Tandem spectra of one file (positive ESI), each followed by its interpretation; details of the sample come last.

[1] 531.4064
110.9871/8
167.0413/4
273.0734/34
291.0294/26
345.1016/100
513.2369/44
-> Tentative composition C30H59O5S+. This scan alone may not settle the call. Much of the strong signal is not assigned to this ion. RT = 16.6 min

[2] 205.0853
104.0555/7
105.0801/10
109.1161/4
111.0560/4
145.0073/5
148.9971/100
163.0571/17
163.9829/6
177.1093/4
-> Tentative composition C12H13O3+. This scan alone may not settle the call. Much of the strong signal is not assigned to this ion. RT = 17.2 min

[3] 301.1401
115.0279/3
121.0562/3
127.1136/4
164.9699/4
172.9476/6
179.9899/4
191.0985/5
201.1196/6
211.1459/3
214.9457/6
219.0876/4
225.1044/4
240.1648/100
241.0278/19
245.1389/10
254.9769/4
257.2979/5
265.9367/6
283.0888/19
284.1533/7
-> Tentative composition C16H22NaO4+. This scan alone may not settle the call. RT = 17.6 min

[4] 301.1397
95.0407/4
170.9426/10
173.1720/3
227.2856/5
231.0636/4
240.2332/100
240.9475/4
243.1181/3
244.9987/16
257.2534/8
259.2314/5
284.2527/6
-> The ion is C16H22NaO4+. This ion alone may not settle the call. RT = 15.9 min

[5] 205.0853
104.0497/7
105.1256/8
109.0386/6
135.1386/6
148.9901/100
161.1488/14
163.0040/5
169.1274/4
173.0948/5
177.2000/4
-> Tentative composition C12H13O3+. This scan alone may not settle the call. Much of the strong signal is not assigned to this ion. RT = 15.9 min

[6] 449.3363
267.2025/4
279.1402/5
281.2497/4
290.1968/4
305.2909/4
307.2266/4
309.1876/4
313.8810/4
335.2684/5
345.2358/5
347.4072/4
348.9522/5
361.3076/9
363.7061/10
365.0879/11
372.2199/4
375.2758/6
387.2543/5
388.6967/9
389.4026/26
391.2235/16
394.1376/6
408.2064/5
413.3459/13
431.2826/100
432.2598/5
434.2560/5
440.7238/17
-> Tentative composition C26H45N2O4+. This scan alone may not settle the call. Much of the strong signal is not assigned to this ion. RT = 16.9 min

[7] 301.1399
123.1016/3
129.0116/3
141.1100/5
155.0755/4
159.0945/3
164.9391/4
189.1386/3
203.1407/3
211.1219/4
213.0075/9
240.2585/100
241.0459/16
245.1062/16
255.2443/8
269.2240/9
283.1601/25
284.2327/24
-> The ion is C16H22NaO4+. This ion alone may not settle the call. RT = 16.5 min

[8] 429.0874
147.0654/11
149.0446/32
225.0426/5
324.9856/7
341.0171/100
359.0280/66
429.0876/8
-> Likely siloxane background ion. RT = 16.2 min

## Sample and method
Acquired on: LTQ Velos ETD
Method: LC-MS/MS lipidomics, positive mode
Run type: blank
Data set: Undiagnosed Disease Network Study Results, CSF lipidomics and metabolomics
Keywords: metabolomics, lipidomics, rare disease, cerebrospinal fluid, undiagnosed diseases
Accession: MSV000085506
